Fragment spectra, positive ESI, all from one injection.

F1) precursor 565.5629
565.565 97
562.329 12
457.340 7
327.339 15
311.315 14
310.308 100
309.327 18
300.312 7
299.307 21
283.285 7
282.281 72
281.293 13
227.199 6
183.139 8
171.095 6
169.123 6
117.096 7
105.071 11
[M+H]+ of C36H72N2O2; probably N-[2-(hexadecanoylamino)ethyl]octadecanamide, CCCCCCCCCCCCCCCCCC(=O)NCCNC(=O)CCCCCCCCCCCCCCC or a near isomer. Estimated probability 0.70. Retention time: 9.8 min.
Annotated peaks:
  105.071 C8H9+
  183.139 C11H19O2+
  227.199 C14H27O2+
  281.293 C18H37N2+
  282.281 C18H36NO+
  299.307 C18H39N2O+
  309.327 C20H41N2+
  310.308 C20H40NO+
  327.339 C20H43N2O+
  565.565 precursor
Ranked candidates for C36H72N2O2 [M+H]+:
  70% N-[2-(hexadecanoylamino)ethyl]octadecanamide, CCCCCCCCCCCCCCCCCC(=O)NCCNC(=O)CCCCCCCCCCCCCCC
  30% something else

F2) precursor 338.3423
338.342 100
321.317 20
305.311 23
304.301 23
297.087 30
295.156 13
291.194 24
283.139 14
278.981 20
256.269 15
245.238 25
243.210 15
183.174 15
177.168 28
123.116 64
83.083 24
The ion is C22H44NO+. This scan alone may not settle the call. Retention time: 9.8 min.

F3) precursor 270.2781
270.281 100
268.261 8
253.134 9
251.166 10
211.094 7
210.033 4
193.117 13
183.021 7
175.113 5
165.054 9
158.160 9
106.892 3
Ion formula probably C17H36NO+. This scan alone may not settle the call. Retention time: 9.8 min.

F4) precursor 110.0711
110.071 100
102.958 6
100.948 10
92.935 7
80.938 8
C5H8N3+; most likely C5H7N3 as [M+H]+. No structure assigned. Retention time: 9.9 min.

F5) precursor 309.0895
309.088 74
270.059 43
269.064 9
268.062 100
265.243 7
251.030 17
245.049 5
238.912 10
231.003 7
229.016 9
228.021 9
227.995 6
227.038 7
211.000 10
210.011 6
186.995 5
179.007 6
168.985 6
Ion formula probably C17H14ClN4+. This scan alone may not settle the call. Estimated probability 0.85. Retention time: 9.9 min.
Annotated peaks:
  227.038 C13H8ClN2+
  268.062 C15H11ClN3+
  309.088 precursor

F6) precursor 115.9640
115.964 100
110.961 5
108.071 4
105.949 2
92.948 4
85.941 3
Reads as inorganic or metal-containing ion. This scan alone may not settle the call. Estimated probability 0.74. Retention time: 10.0 min.

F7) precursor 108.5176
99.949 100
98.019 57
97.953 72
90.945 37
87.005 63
Reads as inorganic or metal-containing ion. This scan alone may not settle the call. Estimated probability 0.78. Retention time: 10.0 min.

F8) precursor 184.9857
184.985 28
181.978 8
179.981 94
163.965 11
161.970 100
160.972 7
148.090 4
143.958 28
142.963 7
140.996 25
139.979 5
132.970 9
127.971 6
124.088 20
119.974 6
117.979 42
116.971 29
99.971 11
Reads as inorganic or metal-containing ion. Estimated probability 0.80. Retention time: 10.0 min.

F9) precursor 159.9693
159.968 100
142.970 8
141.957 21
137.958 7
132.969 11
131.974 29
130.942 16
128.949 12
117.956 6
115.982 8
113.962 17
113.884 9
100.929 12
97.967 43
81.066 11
Ion formula probably C4H2NO4S+. This scan alone may not settle the call. Retention time: 10.0 min.

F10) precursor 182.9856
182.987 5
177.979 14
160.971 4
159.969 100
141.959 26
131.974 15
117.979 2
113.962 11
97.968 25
Reads as inorganic or metal-containing ion. Estimated probability 0.80. Retention time: 10.0 min.

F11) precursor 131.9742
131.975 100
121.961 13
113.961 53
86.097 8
Reads as inorganic or metal-containing ion. Estimated probability 0.80. Retention time: 10.0 min.

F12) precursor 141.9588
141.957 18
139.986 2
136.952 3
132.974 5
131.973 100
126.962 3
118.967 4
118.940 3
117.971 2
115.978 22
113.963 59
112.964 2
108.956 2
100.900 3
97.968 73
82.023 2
Reads as inorganic or metal-containing ion. Estimated probability 0.80. Retention time: 10.0 min.

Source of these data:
Species: Homo sapiens
Mass spectrometer: maXis
Preparation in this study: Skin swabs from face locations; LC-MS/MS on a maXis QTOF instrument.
Time: day 14, 24 hours after use
Material: facial skin swab
Treatment: Colgate facial cleanser
Dataset: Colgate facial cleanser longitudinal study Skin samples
Tags: Facial cleanser, skin, temporal
